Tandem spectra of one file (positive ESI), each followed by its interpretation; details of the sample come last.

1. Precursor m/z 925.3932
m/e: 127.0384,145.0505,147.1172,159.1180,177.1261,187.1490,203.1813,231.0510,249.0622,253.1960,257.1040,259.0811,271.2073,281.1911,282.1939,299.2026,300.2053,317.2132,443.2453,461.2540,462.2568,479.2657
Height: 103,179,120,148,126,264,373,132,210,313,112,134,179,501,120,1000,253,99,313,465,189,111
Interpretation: By mass alone: 159.1180 C12H15+. RT 4.3 min.

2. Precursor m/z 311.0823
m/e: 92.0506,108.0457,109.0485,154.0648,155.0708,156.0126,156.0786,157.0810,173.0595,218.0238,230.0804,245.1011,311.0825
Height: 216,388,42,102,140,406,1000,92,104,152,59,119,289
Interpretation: [M+H]+ of C12H14N4O4S, probably Sulfadimethoxine, COc1cc(NS(=O)(=O)c2ccc(N)cc2)nc(OC)n1. RT 4.3 min.
Possible structures for C12H14N4O4S [M+H]+ (probability): Sulfadimethoxine, COc1cc(NS(=O)(=O)c2ccc(N)cc2)nc(OC)n1 0.79; sulphamoprine, COc1cc(OC)nc(NS(=O)(=O)c2ccc(N)cc2)n1 0.09; Sulfadoxine, COc1ncnc(NS(=O)(=O)c2ccc(N)cc2)c1OC 0.05; something else 0.07

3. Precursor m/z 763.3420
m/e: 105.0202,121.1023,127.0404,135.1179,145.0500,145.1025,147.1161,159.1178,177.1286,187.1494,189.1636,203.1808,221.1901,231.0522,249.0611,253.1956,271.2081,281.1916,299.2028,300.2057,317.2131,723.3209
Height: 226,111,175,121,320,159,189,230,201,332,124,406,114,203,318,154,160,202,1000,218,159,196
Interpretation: Ion C35H55O18+, likely [M+H]+ of C35H54O18; structure open. RT 4.5 min.

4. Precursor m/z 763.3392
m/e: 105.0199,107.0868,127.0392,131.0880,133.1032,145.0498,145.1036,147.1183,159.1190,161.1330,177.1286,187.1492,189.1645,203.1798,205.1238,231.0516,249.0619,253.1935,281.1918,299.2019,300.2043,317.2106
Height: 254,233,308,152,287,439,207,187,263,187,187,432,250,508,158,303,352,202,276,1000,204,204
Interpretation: Ion C35H55O18+, likely [M+H]+ of C35H54O18; structure open. RT 4.5 min.

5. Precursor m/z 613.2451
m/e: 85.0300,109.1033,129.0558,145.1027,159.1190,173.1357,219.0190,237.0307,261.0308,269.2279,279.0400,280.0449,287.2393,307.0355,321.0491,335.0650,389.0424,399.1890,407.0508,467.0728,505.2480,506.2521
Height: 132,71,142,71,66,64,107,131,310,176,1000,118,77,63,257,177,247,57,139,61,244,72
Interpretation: By mass alone: 159.1190 C12H15+, 145.1027 C11H13+, 85.0300 C4H5O2+. RT 4.7 min.

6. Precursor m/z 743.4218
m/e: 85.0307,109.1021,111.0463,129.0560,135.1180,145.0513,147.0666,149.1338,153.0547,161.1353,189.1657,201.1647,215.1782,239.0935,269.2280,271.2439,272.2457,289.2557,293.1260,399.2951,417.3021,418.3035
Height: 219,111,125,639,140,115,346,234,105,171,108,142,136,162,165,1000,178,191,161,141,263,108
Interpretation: Ion C38H63O14+, likely [M+H]+ of C38H62O14; structure open. RT 4.9 min.

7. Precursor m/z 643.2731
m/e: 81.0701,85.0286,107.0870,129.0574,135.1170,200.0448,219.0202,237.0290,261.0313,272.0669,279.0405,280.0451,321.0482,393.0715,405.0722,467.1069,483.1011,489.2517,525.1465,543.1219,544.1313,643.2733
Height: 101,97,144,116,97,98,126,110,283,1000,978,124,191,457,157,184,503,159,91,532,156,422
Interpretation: By mass alone: 107.0870 C8H11+, 85.0286 C4H5O2+, 81.0701 C6H9+. RT 4.9 min.

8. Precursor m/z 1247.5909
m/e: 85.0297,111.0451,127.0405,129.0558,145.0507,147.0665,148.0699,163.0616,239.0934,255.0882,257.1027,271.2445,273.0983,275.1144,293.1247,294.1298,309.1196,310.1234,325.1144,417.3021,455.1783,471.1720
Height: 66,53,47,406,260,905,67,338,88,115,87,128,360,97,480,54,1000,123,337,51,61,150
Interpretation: [M+H]+ of C56H94O30; a weak lead is C=CC(C)(CCC=C(C)CCC=C(C)CCC=C(C)COC1OC(COC2OC(C)C(O)C(O)C2O)C(OC2OC(C)C(OC3OC(CO)C(O)C(O)C3O)C(O)C2O)C(O)C1O)OC1OC(CO)C(O)C(O)C1OC1OC(CO)C(O)C(O)C1O or something close to it. RT 4.9 min.
Possible structures for C56H94O30 [M+H]+ (probability): C=CC(C)(CCC=C(C)CCC=C(C)CCC=C(C)COC1OC(COC2OC(C)C(O)C(O)C2O)C(O)C(OC2OC(C)C(O)C(O)C2O)C1OC1OC(CO)C(O)C(O)C1O)OC1OC(CO)C(O)C(O)C1OC1OC(CO)C(O)C(O)C1O 0.30; C=CC(C)(CCC=C(C)CCC=C(C)CCC=C(C)COC1OC(COC2OC(C)C(O)C(O)C2O)C(OC2OC(C)C(OC3OC(CO)C(O)C(O)C3O)C(O)C2O)C(O)C1O)OC1OC(CO)C(O)C(O)C1OC1OC(CO)C(O)C(O)C1O 0.23; C=CC(C)(CCC=C(C)CCC=C(C)CCC=C(C)COC1OC(COC2OC(C)C(O)C(O)C2O)C(OC2OC(C)C(O)C(O)C2O)C(O)C1O)OC1OC(CO)C(OC2OC(CO)C(O)C(O)C2O)C(O)C1OC1OC(CO)C(O)C(O)C1O 0.06; something else 0.41

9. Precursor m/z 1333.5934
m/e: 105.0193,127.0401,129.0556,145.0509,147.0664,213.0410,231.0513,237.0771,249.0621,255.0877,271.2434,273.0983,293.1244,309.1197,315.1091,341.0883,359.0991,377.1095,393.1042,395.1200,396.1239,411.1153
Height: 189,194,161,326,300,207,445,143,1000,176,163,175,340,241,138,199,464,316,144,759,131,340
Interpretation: Best ion formula, uncertain: C61H98KO29+. This ion alone may not settle the call. RT 4.9 min.

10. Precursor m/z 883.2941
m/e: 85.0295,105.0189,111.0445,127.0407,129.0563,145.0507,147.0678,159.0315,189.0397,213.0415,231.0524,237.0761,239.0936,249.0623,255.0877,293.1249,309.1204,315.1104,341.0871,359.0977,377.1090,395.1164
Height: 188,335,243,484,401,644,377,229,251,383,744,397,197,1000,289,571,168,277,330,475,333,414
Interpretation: Ion C33H55O27+, likely [M+H]+ of C33H54O27; structure open. RT 5.0 min.

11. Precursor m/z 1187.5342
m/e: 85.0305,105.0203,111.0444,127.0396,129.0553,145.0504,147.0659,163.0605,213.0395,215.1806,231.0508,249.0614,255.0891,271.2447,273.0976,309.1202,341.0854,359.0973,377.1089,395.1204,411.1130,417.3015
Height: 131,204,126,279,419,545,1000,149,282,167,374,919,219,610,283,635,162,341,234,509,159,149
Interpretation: Not annotated. RT 5.0 min.

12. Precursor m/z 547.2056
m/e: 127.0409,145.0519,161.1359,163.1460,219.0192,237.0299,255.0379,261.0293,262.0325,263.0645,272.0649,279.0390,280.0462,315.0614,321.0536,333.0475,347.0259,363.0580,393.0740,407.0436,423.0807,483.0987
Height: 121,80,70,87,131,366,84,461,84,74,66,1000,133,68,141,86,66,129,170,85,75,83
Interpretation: By mass alone: 127.0409 C6H7O3+. RT 5.1 min.

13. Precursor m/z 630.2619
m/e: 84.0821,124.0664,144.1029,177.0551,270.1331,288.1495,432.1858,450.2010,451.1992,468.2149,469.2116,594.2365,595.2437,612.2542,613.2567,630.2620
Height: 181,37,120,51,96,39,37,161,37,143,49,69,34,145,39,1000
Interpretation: Losses from the precursor: H2O to 612.2542, C6H12O6 to 450.2010. By mass alone: 84.0821 C5H10N+. Commonly read as 84.0821 (lysine or pipecolate immonium), though other structures fit. RT 5.2 min.

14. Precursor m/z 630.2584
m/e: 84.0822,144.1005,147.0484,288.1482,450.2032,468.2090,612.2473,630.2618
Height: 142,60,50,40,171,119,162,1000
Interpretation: Losses from the precursor: H2O to 612.2473, C6H10O5 to 468.2090. By mass alone: 84.0822 C5H10N+. Commonly read as 84.0822 (lysine or pipecolate immonium), though other structures fit. RT 5.3 min.

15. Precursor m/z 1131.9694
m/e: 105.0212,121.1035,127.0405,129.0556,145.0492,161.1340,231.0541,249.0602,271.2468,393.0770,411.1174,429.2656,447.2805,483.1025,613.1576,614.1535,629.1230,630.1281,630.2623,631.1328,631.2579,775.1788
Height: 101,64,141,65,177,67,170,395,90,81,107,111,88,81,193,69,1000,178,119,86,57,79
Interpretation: By mass alone: 161.1340 C12H17+, 127.0405 C6H7O3+. RT 5.4 min.

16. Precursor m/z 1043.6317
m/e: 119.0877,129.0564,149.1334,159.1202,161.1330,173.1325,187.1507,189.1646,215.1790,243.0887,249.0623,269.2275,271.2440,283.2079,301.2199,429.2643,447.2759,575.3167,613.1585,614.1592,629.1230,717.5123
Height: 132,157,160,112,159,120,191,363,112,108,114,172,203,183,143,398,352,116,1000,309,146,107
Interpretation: By mass alone: 161.1330 C12H17+, 149.1334 C11H17+, 129.0564 C6H9O3+. RT 5.5 min.

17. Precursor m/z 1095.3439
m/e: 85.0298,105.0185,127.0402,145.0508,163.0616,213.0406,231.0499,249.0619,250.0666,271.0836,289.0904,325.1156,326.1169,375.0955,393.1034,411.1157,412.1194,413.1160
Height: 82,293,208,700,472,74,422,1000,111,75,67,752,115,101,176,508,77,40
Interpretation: By mass alone: 105.0185 C3H5O4+, 85.0298 C4H5O2+. RT 5.5 min.

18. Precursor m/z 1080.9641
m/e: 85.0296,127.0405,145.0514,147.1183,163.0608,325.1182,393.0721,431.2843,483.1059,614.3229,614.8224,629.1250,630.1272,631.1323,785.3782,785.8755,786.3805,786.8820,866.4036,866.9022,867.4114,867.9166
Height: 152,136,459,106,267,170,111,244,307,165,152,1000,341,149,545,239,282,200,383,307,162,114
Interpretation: By mass alone: 147.1183 C11H15+, 127.0405 C6H7O3+, 85.0296 C4H5O2+. RT 5.6 min.

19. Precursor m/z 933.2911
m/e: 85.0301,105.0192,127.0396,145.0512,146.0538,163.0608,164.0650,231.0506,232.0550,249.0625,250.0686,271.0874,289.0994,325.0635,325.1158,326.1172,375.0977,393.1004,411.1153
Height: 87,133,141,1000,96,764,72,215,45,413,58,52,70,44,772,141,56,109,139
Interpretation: By mass alone: 105.0192 C3H5O4+, 85.0301 C4H5O2+. RT 5.6 min.

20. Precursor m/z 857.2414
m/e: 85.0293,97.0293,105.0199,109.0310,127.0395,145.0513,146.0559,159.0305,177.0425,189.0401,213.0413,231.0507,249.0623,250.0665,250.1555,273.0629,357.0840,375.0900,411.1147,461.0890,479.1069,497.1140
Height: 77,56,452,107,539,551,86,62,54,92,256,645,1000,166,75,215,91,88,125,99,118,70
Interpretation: By mass alone: 105.0199 C3H5O4+, 85.0293 C4H5O2+. RT 5.7 min.

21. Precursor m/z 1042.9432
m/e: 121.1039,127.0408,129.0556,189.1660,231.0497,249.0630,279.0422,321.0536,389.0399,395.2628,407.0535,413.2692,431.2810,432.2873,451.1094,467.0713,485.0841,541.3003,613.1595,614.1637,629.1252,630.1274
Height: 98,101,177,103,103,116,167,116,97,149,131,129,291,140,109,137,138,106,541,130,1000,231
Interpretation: By mass alone: 127.0408 C6H7O3+. RT 5.8 min.

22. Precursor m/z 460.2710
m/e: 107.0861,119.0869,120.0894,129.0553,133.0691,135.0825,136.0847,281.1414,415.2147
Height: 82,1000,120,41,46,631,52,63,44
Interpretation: Best ion formula, uncertain: C26H38NO6+. This scan alone may not settle the call. RT 6.3 min.

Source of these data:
Source given for the study: food metagenome
MS platform: maXis
Study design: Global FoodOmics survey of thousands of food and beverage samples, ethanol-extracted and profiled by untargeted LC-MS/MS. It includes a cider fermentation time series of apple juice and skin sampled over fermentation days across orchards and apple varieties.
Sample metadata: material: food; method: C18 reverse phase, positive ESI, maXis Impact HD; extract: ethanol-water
Title: GFOP - Food - Plate1-26;28
MassIVE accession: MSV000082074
